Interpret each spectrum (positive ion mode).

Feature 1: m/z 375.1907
70.065 23 C4H8N+
84.081 94 C5H10N+
86.097 76 C5H12N+
110.071 54
130.086 24 C6H12NO2+
156.077 31
168.081 16 C12H10N+
224.143 17 C16H18N+
252.138 32 C17H18NO+
297.159 22 C18H21N2O2+ (loss of C2H6O3)
312.159 26 C19H22NO3+ (loss of CH5NO2)
315.170 100 C18H23N2O3+ (loss of C2H4O2)
339.171 21 C20H23N2O3+ (loss of 2 H2O)
375.194 37 C20H27N2O5+ (precursor)
ID: Ion C20H27N2O5+, likely [M+H]+ of C20H26N2O5; structure open. A better scan would help confirm this. RT = 2.7 min

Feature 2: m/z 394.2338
70.065 9 C4H8N+
72.081 29 C4H10N+
84.081 9 C5H10N+
86.097 25 C5H12N+
114.091 9 C6H12NO+
120.081 20 C8H10N+
136.076 100 C8H10NO+
137.079 4
231.171 4 C11H23N2O3+
235.144 37 C13H19N2O2+
249.123 7 C13H17N2O3+
249.160 18 C14H21N2O2+
263.139 9 C14H19N2O3+
277.154 5 C15H21N2O3+
ID: Ion C20H32N3O5+, likely [M+H]+ of C20H31N3O5; structure open. RT = 2.7 min.
Chance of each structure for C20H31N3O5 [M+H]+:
- Tyr-Val-Leu, CC(C)CC(NC(=O)C(NC(=O)C(N)Cc1ccc(O)cc1)C(C)C)C(=O)O (0.07)
- Val-Tyr-Ile, CCC(C)C(NC(=O)C(Cc1ccc(O)cc1)NC(=O)C(N)C(C)C)C(=O)O (0.03)
- something else (0.90)

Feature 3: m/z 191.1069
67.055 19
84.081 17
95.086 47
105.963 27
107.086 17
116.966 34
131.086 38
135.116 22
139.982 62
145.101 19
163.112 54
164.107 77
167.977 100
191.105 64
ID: Precursor loses CO to 163.112, CH2O2 to 145.101, C2H4O2 to 131.086. By mass alone: 163.112 C11H15O+, 145.101 C11H13+, 135.116 C10H15+, 131.086 C10H11+, 107.086 C8H11+, 95.086 C7H11+, 84.081 C5H10N+, 67.055 C5H7+. Possible markers: 84.081 (lysine or pipecolate immonium). No confident formula. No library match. RT = 2.7 min

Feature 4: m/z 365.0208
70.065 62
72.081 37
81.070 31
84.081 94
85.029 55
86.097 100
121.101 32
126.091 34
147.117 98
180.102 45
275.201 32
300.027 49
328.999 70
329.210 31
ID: Precursor loses 2 H2O to 328.999. By mass alone: 147.117 C11H15+, 126.091 C7H12NO+, 121.101 C9H13+, 86.097 C5H12N+, 85.029 C4H5O2+, 84.081 C5H10N+, 81.070 C6H9+, 72.081 C4H10N+, 70.065 C4H8N+. Possible markers: 86.097 (leucine or isoleucine immonium), 84.081 (lysine or pipecolate immonium), 70.065 (proline immonium). No confident formula. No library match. RT = 2.7 min

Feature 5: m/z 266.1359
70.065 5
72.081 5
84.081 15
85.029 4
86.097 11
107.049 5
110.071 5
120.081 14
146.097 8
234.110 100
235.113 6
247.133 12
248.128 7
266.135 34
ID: Precursor loses CH4O to 234.110. By mass alone: 86.097 C5H12N+, 84.081 C5H10N+, 72.081 C4H10N+. Possible markers: 84.081 (lysine or pipecolate immonium). Formula candidates: C12H21NNaO4+, score 0.09. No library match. RT = 2.7 min

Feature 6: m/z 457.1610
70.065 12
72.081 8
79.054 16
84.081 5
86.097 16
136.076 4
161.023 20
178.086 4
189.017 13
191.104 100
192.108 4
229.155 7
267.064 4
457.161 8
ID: By mass alone: 86.097 C5H12N+, 84.081 C5H10N+, 79.054 C6H7+, 72.081 C4H10N+, 70.065 C4H8N+. Possible markers: 86.097 (leucine or isoleucine immonium). No confident formula. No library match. RT = 2.7 min

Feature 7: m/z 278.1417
70.065 33 C4H8N+
72.081 20 C4H10N+
84.081 67 C5H10N+
86.096 62 C5H12N+
119.086 31 C9H11+
120.081 100 C8H10N+
137.096 56 C9H13O+
149.107 15
165.091 34 C10H13O2+
178.087 23 C10H12NO2+
183.102 24 C10H15O3+ (loss of C2H9NOS)
201.112 28 C10H17O4+ (loss of C2H7NS)
259.108 25
261.115 85 C12H21O4S+ (loss of NH3)
ID: Best ion formula, uncertain: C12H24NO4S+. RT = 2.7 min

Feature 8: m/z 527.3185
70.065 77 C4H8N+
72.081 15 C4H10N+
84.045 12 C4H6NO+
84.081 26 C5H10N+
86.097 91 C5H12N+
120.081 14 C8H10N+
183.113 12 C9H15N2O2+
187.108 84 C8H15N2O3+
200.139 100 C9H18N3O2+
215.139 13 C10H19N2O3+
228.134 71 C10H18N3O3+
229.155 20 C11H21N2O3+
297.119 20 C12H17N4O5+
341.219 25 C16H29N4O4+
ID: Ion C24H43N6O7+, likely [M+H]+ of C24H42N6O7; structure open. RT = 2.8 min

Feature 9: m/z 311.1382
84.081 4 C5H10N+
107.049 31 C7H7O+
130.065 100 C9H8N+
131.069 4
146.060 6 C9H8NO+
161.096 3
179.107 5 C11H15O2+
188.071 36 C11H10NO2+
200.071 5 C12H10NO2+
205.097 13 C11H13N2O2+
234.091 19 C16H12NO+ (loss of C2H7NO2)
248.107 4 C17H14NO+ (loss of CH5NO2)
294.112 33 C18H16NO3+ (loss of NH3)
295.115 3
ID: Tentatively O=C(O)C(Cc1c[nH]c2ccccc12)NCc1ccc(O)cc1 or a related isomer (C18H18N2O3, [M+H]+). RT = 2.7 min.
Chance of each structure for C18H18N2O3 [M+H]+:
- O=C(O)C(Cc1c[nH]c2ccccc12)NCc1ccc(O)cc1 (0.31)
- something else (0.69)

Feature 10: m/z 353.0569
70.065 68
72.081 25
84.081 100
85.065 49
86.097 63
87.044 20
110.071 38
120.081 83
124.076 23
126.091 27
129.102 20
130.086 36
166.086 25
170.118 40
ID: By mass alone: 130.086 C6H12NO2+, 129.102 C6H13N2O+, 120.081 C8H10N+, 87.044 C4H7O2+, 86.097 C5H12N+, 84.081 C5H10N+, 72.081 C4H10N+, 70.065 C4H8N+. Possible markers: 120.081 (phenylalanine immonium), 86.097 (leucine or isoleucine immonium), 84.081 (lysine or pipecolate immonium). Formula candidates: C9H13N4O11+, score 0.31. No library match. RT = 2.6 min

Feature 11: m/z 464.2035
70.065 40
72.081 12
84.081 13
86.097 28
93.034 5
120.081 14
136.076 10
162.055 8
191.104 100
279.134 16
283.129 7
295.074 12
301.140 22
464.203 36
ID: By mass alone: 120.081 C8H10N+, 86.097 C5H12N+, 84.081 C5H10N+, 72.081 C4H10N+, 70.065 C4H8N+. Possible markers: 86.097 (leucine or isoleucine immonium), 70.065 (proline immonium). No confident formula. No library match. RT = 2.7 min

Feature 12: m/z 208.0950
84.960 8
86.097 8
103.054 3
110.071 13
120.081 100 C8H10N+ phenylalanine immonium
121.084 4
121.101 4
143.997 3
149.060 2
162.091 10 C10H12NO+ (loss of CH2O2)
163.112 3
166.086 20 C9H12NO2+ (loss of C2H2O)
ID: Likely N-acetylphenylalanine, CC(=O)NC(Cc1ccccc1)C(=O)O (C11H13NO3, [M+H]+). Likely class: Carboxylic acids and derivatives. RT = 2.7 min.
Chance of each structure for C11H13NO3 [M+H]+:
- N-acetylphenylalanine, CC(=O)NC(Cc1ccccc1)C(=O)O (0.90)
- something else (0.10)

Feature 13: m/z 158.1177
55.055 59 C4H7+
55.935 8
81.070 6 C6H9+ (loss of C2H7NO2)
83.086 100 C6H11+ (loss of C2H5NO2)
86.096 7 C5H12N+ (loss of C3H4O2)
97.008 12
98.096 77 C6H12N+ (loss of C2H4O2)
106.992 13
113.096 20 C7H13O+ (loss of CH3NO)
125.003 37
126.091 48 C7H12NO+ (loss of CH4O)
128.951 8
146.961 7
158.118 40 C8H16NO2+ (precursor)
ID: Ion C8H16NO2+, likely [M+H]+ of C8H15NO2; structure open. RT = 2.7 min

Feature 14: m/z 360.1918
70.065 64 C4H8N+
86.097 100 C5H12N+
116.071 13 C5H10NO2+
120.081 24 C8H10N+
141.102 11 C7H13N2O+
155.118 20 C8H15N2O+
183.113 25 C9H15N2O2+
200.139 73 C9H18N3O2+
201.123 24 C9H17N2O3+
201.143 15
213.123 33 C10H17N2O3+
217.134 21 C13H17N2O+
228.134 14 C10H18N3O3+
245.128 16 C14H17N2O2+
ID: Tentatively Phe-Pro-Pro, NC(Cc1ccccc1)C(=O)N1CCCC1C(=O)N1CCCC1C(=O)O or a related isomer (C19H25N3O4, [M+H]+). Likely class: Polypeptides. RT = 2.7 min.
Chance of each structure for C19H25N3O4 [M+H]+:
- Phe-Pro-Pro, NC(Cc1ccccc1)C(=O)N1CCCC1C(=O)N1CCCC1C(=O)O (0.68)
- something else (0.32)

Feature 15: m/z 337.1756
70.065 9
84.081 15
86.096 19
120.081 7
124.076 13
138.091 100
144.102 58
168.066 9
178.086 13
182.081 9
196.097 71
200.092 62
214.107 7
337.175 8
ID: By mass alone: 120.081 C8H10N+, 86.096 C5H12N+, 84.081 C5H10N+, 70.065 C4H8N+. Possible markers: 86.096 (leucine or isoleucine immonium), 84.081 (lysine or pipecolate immonium). Formula candidates: C17H25N2O5+, score 0.50. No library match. RT = 2.6 min

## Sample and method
Organism or sample type: Homo sapiens
Acquired on: Q Exactive
Preparation in this study: Fecal samples (200 mg in 1 ml) extracted and analysed by C18 reversed-phase UHPLC on a Thermo Q Exactive in positive mode.
Treatment: stored dry (no buffer)
Method: C18 RP UHPLC positive, Q Exactive
Material: stool
Dataset: Neurogerm Core buffer-stored samples.
